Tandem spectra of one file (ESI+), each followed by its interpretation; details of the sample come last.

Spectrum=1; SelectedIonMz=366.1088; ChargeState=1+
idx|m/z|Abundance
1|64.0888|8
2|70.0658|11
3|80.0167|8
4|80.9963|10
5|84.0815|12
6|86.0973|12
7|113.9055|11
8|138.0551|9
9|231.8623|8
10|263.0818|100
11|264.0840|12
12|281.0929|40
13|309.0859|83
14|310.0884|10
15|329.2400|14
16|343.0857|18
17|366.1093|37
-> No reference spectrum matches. No formula scored well. Fragments with one fitting formula: 138.0551 C7H8NO2+, 86.0973 C5H12N+, 84.0815 C5H10N+, 70.0658 C4H8N+. tR 4.1 min.

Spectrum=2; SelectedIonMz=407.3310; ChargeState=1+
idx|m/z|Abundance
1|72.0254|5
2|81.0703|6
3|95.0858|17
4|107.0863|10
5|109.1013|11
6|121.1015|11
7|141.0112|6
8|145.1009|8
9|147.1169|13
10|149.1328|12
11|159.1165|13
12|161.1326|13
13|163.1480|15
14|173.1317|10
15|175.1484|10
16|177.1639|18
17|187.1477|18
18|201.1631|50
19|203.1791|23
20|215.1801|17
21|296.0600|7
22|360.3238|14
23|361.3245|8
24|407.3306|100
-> Tentative composition C29H43O+. tR 8.3 min.
Peaks:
m/z 407.3306 C29H43O+ (precursor)
m/z 215.1801 C16H23+
m/z 203.1791 C15H23+
m/z 187.1477 C14H19+
m/z 177.1639 C13H21+
m/z 175.1484 C13H19+
m/z 163.1480 C12H19+
m/z 161.1326 C12H17+
m/z 159.1165 C12H15+
m/z 149.1328 C11H17+
m/z 147.1169 C11H15+
m/z 145.1009 C11H13+
m/z 121.1015 C9H13+
m/z 109.1013 C8H13+
m/z 107.0863 C8H11+
m/z 95.0858 C7H11+
m/z 81.0703 C6H9+

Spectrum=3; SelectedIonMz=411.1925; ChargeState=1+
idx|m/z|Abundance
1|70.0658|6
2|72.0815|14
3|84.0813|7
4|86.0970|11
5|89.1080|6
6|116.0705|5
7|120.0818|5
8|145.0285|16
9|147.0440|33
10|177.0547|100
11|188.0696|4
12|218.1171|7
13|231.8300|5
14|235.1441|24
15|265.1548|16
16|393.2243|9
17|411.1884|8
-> Likely COc1cc(C=CC(=O)NCCCCNC(=O)C=Cc2ccc(O)cc2)ccc1O (C23H26N2O5, [M+H]+). tR 3.8 min.
Peaks:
m/z 411.1884 C23H27N2O5+ (precursor)
m/z 265.1548 C14H21N2O3+
m/z 235.1441 C13H19N2O2+ from *NCCCCNC(=O)C=Cc1ccc(O)cc1
m/z 218.1171 C13H16NO2+ from *CCCCNC(=O)C=Cc1ccc(O)cc1
m/z 177.0547 C10H9O3+ feruloyl acylium
m/z 147.0440 C9H7O2+ coumaroyl acylium
m/z 145.0285 C9H5O2+
m/z 120.0818 C8H10N+
m/z 116.0705 C5H10NO2+
m/z 89.1080 C4H13N2+
m/z 86.0970 C5H12N+
m/z 84.0813 C5H10N+
m/z 72.0815 C4H10N+
m/z 70.0658 C4H8N+
Chance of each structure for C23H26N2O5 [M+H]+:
COc1cc(C=CC(=O)NCCCCNC(=O)C=Cc2ccc(O)cc2)ccc1O, p=70%
Coumaroyl feruloylputrescine, COc1cc(C=CC(=O)N(CCCCN)C(=O)C=Cc2ccc(O)cc2)ccc1O, p=4%
something else, p=26%

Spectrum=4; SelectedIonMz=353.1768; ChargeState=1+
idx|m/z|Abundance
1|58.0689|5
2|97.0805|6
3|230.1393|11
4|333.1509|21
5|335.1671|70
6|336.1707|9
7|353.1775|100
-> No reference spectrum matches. Formula candidates: C20H22FN4O+ 0.67. The first would be C20H21FN4O as [M+H]+. Precursor loses H2O to 335.1671. tR 6.5 min.

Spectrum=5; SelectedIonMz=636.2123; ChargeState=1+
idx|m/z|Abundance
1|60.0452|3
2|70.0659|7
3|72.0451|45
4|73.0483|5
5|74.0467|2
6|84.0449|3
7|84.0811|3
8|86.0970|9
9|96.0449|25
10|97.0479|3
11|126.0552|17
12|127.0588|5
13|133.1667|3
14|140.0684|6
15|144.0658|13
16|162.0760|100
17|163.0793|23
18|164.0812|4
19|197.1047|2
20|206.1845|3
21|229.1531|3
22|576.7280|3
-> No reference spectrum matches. No formula scored well. Fragments with one fitting formula: 144.0658 C6H10NO3+, 126.0552 C6H8NO2+, 96.0449 C5H6NO+, 86.0970 C5H12N+, 72.0451 C3H6NO+, 70.0659 C4H8N+. tR 3.9 min.

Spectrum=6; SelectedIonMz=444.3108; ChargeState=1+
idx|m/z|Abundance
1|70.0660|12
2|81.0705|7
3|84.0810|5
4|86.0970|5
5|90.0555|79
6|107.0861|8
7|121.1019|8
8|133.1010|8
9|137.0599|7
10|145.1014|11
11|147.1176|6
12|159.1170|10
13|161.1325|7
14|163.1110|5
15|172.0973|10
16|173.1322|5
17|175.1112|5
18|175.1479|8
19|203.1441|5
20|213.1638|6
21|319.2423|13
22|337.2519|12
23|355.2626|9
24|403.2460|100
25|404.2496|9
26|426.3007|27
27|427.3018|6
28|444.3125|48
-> Composition C27H42NO4+; not identified further. tR 4.2 min.
Peaks:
m/z 444.3125 C27H42NO4+ (precursor)
m/z 426.3007 C27H40NO3+ loss of H2O
m/z 355.2626 C24H35O2+ loss of C3H7NO2
m/z 337.2519 C24H33O+
m/z 319.2423 C24H31+
m/z 213.1638 C16H21+
m/z 203.1441 C14H19O+
m/z 175.1479 C13H19+
m/z 175.1112 C12H15O+
m/z 173.1322 C13H17+
m/z 172.0973 C8H14NO3+
m/z 161.1325 C12H17+
m/z 159.1170 C12H15+
m/z 147.1176 C11H15+
m/z 145.1014 C11H13+
m/z 137.0599 C8H9O2+
m/z 133.1010 C10H13+
m/z 121.1019 C9H13+
m/z 107.0861 C8H11+
m/z 90.0555 C3H8NO2+
m/z 86.0970 C5H12N+
m/z 84.0810 C5H10N+
m/z 81.0705 C6H9+
m/z 70.0660 C4H8N+

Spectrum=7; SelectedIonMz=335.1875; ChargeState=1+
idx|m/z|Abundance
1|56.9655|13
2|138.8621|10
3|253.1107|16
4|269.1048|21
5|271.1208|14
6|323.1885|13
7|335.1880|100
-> Likely calcium adduct ion: CaC18H31O3+. tR 6.8 min.

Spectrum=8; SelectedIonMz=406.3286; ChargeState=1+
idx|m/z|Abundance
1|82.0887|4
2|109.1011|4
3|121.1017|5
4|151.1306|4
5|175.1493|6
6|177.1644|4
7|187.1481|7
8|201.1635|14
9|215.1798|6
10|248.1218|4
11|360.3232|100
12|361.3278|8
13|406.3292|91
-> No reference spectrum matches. Formula candidates: C20H44N3O5+ 0.13. Precursor loses CH2O2 to 360.3232. Fragments with one fitting formula: 121.1017 C9H13+. tR 8.3 min.

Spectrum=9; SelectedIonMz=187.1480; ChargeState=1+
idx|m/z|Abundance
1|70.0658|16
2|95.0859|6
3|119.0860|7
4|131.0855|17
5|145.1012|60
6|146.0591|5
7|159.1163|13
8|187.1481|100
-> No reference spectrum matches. No formula scored well. Precursor loses C2H4 to 159.1163, C3H6 to 145.1012, C4H8 to 131.0855, C5H8 to 119.0860. Fragments with one fitting formula: 145.1012 C11H13+, 131.0855 C10H11+, 119.0860 C9H11+, 95.0859 C7H11+. tR 5.0 min.

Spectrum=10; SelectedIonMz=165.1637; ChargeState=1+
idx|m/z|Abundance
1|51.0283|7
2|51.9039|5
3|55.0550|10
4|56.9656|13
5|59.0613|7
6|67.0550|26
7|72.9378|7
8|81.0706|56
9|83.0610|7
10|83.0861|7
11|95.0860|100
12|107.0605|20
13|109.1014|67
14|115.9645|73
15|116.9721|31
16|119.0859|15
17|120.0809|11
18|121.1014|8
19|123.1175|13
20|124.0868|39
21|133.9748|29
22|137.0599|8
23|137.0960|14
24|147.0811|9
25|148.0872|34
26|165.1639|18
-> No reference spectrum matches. No formula scored well. Precursor loses C3H6 to 123.1175, C4H8 to 109.1014. Fragments with one fitting formula: 123.1175 C9H15+, 121.1014 C9H13+, 109.1014 C8H13+, 95.0860 C7H11+, 83.0861 C6H11+, 81.0706 C6H9+, 67.0550 C5H7+, 55.0550 C4H7+. tR 6.3 min.

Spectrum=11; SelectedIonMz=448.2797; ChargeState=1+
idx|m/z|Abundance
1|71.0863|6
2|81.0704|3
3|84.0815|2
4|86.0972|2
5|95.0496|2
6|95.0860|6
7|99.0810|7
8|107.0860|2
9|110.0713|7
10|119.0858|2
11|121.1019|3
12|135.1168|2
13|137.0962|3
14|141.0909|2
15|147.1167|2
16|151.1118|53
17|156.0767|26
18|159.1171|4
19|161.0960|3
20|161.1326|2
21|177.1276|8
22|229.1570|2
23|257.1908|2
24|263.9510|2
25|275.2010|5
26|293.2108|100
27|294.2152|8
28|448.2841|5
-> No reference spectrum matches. Formula candidates: C24H38N3O5+ 0.48. Fragments with one fitting formula: 156.0767 C6H10N3O2+, 151.1118 C10H15O+, 110.0713 C5H8N3+, 99.0810 C6H11O+, 95.0860 C7H11+, 71.0863 C5H11+. tR 4.2 min.

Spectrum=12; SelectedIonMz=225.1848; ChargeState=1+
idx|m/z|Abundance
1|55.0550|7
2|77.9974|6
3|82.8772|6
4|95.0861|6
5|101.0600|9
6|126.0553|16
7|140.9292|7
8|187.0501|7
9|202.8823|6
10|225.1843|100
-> Tentative composition C14H25O2+. tR 5.5 min.

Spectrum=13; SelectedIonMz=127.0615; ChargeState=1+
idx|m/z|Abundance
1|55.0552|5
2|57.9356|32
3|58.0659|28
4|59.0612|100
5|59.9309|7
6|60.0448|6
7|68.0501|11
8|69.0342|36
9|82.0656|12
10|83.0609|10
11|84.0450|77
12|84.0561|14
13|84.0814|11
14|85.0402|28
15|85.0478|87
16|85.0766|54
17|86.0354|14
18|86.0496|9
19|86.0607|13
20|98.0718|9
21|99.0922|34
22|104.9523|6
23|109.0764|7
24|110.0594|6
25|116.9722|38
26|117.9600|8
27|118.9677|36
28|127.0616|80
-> Ion C4H7N4O+, likely [M+H]+ of C4H6N4O; structure open. tR 11.8 min.

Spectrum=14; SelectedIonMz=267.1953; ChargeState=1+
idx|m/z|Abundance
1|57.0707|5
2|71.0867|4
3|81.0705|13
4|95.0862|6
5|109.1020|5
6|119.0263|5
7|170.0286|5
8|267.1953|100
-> Tentative composition C16H27O3+. tR 6.8 min.
Peaks:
m/z 267.1953 C16H27O3+ (precursor)
m/z 109.1020 C8H13+
m/z 95.0862 C7H11+
m/z 81.0705 C6H9+
m/z 57.0707 C4H9+

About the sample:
Organism or sample type: Rattus norvegicus
Mass spectrometer: Q Exactive
Preparation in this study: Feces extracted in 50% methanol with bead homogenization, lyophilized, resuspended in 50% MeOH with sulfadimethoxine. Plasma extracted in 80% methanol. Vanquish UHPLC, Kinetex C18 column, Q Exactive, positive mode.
Run details: method: C18 reverse phase, positive mode, Q Exactive; time: time point 1; strain: Sprague Dawley; latitude and longitude as deposited: 42.06 N, 87.67 W; treatment: prebiotic diet (GOS and polydextrose); material: feces; extract: methanol-water methanol-water (1:1)
Data set: ONR Primary - Stool and Plasma
Repository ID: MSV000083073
